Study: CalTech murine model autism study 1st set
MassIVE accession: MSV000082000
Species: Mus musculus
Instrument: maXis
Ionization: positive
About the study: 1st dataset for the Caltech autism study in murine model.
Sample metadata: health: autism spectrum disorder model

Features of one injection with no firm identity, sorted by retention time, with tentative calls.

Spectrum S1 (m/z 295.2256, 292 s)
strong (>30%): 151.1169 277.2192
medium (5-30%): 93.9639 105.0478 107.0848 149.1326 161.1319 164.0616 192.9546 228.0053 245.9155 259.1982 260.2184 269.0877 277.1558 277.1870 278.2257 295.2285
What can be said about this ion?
Ion formula probably C18H31O3+.

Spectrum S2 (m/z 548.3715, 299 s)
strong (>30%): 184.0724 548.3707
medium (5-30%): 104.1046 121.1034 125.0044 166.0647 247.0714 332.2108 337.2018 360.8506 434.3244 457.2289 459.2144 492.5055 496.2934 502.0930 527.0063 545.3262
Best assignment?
Probably LPC 20:2, C28H54NO7P, as [M+H]+. Estimated probability 0.75.
Annotated peaks: 166.0647 C12H8N+; 184.0724 C5H15NO4P+; 247.0714 C10H16O5P+; 434.3244 C26H44NO4+; 548.3707 C28H55NO7P+ precursor

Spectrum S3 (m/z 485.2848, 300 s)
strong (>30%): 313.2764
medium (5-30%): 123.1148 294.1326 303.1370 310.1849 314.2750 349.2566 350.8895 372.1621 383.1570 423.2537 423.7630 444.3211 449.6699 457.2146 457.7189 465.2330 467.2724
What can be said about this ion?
Ion formula probably C22H46O9P+. A better scan would help confirm this. Much of the strong signal is not assigned to this ion.

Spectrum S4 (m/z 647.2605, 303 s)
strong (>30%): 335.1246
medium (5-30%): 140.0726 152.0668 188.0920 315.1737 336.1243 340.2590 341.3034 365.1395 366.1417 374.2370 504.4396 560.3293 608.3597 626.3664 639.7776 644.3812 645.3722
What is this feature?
Ion formula probably C38H40NaO8+. Much of the strong signal is not assigned to this ion.

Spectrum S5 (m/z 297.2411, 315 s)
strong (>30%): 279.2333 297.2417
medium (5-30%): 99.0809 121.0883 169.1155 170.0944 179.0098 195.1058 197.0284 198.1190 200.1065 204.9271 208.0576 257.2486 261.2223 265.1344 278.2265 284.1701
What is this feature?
Ion formula probably C18H33O3+. The call may need more than this one scan.

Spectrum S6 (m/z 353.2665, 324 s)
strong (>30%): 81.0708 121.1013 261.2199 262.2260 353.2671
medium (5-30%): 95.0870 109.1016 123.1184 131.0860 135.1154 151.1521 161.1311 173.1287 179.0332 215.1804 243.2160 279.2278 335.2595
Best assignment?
The ion is C21H37O4+. A better scan would help confirm this.

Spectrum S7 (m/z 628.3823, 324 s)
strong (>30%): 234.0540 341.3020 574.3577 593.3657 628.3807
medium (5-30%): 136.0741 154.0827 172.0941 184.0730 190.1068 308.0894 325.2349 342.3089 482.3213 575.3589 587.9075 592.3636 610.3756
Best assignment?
Neutral losses: C6H10O4 to 482.3213.

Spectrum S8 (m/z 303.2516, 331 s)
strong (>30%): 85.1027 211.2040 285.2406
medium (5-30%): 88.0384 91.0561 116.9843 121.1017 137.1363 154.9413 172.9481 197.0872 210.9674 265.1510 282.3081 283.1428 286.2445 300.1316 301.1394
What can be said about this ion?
A weak lead: MG 14:0, C17H34O4, [M+H]+.

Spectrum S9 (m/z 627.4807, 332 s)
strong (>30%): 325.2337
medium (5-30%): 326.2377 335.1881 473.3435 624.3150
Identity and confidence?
A weak lead: MG 14:0, C17H34O4, [2M+Na]+. Another ion of the same compound would help confirm this. Estimated probability 0.54.

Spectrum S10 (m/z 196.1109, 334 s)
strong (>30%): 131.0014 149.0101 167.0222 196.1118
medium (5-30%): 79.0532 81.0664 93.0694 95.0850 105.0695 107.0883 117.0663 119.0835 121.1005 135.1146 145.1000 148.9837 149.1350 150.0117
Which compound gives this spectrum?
Low-mass fragments fit 121.1005 C9H13+, 105.0695 C8H9+, 95.0850 C7H11+, 93.0694 C7H9+.

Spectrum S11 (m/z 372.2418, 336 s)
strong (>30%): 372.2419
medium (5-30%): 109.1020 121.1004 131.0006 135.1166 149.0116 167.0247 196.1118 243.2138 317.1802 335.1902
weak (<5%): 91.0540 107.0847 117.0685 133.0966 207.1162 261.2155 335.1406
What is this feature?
Low-mass fragments fit 135.1166 C10H15+, 121.1004 C9H13+, 107.0847 C8H11+, 91.0540 C7H7+. Often a marker: 91.0540 (benzyl or tropylium); isomers are possible.

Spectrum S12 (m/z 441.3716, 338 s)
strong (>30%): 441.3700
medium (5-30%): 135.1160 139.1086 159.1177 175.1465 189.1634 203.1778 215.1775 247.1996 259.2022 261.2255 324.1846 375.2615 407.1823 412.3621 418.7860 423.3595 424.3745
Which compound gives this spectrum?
The ion is C30H49O2+.

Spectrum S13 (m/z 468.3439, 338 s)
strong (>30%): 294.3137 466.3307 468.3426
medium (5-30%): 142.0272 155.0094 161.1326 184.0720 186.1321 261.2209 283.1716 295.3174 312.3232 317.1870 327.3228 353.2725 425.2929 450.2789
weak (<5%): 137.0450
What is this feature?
The ion is C23H51NO6P+. A better scan would help confirm this.

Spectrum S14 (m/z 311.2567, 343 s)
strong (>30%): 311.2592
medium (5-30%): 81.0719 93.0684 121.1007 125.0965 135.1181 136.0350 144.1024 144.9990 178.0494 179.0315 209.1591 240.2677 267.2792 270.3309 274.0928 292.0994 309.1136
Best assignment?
Ion formula probably C19H35O3+.

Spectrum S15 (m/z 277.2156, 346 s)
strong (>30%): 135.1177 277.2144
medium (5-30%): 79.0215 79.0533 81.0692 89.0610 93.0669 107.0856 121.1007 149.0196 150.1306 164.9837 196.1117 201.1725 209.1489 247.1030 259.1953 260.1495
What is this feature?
Ion formula probably C18H29O2+.

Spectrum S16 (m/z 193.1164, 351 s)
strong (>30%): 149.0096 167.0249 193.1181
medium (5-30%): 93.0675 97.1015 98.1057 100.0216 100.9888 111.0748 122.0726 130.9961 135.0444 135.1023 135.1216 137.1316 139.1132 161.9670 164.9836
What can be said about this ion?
No confident match or formula.

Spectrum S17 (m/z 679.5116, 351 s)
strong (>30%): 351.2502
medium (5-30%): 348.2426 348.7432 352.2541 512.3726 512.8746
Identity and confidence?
Probably MG 16:1, C19H36O4, as [2M+Na]+. Another ion of the same compound would help confirm this. Estimated probability 0.73.

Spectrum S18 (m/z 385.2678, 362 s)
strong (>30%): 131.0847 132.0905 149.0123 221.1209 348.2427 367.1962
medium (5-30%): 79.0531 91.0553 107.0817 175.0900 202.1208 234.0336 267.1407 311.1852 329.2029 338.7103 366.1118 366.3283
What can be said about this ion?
Neutral losses: C4H8 to 329.2029. Low-mass fragments fit 131.0847 C10H11+.

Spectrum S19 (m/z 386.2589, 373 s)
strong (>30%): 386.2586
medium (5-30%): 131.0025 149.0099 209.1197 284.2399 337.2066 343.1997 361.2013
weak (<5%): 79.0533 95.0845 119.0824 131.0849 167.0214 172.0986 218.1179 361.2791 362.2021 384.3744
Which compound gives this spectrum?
Low-mass fragments fit 131.0849 C10H11+, 95.0845 C7H11+, 79.0533 C6H7+.

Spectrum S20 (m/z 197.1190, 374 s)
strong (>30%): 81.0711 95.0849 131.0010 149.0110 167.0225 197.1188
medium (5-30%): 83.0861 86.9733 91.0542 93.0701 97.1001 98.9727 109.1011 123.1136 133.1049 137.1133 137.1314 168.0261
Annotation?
Low-mass fragments fit 109.1011 C8H13+, 93.0701 C7H9+, 91.0542 C7H7+, 83.0861 C6H11+.

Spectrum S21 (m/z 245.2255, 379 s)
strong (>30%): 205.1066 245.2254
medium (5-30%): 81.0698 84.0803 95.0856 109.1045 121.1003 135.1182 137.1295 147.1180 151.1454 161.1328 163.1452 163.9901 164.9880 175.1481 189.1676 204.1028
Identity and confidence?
Low-mass fragments fit 161.1328 C12H17+, 121.1003 C9H13+, 95.0856 C7H11+, 81.0698 C6H9+.

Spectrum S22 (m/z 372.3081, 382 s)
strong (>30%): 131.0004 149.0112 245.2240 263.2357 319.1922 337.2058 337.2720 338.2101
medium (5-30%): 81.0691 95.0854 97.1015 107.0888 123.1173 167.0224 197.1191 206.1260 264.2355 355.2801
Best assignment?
Ion C21H42NO4+, likely [M+NH4]+ of C21H38O4; structure open.

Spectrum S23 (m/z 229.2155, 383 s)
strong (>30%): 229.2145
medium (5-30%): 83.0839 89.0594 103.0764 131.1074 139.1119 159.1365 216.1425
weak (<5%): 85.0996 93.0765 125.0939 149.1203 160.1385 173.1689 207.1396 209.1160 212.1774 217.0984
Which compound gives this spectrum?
Ion formula probably C14H29O2+. A better scan would help confirm this.

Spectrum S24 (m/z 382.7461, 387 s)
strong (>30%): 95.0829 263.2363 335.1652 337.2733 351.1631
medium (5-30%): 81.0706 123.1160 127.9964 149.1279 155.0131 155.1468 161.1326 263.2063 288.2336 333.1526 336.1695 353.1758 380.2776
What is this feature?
Low-mass fragments fit 161.1326 C12H17+, 123.1160 C9H15+, 81.0706 C6H9+.

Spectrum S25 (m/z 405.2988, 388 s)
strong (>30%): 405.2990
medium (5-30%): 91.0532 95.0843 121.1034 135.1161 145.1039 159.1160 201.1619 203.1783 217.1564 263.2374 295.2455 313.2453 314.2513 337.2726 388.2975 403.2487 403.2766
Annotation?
Ion formula probably C25H41O4+.
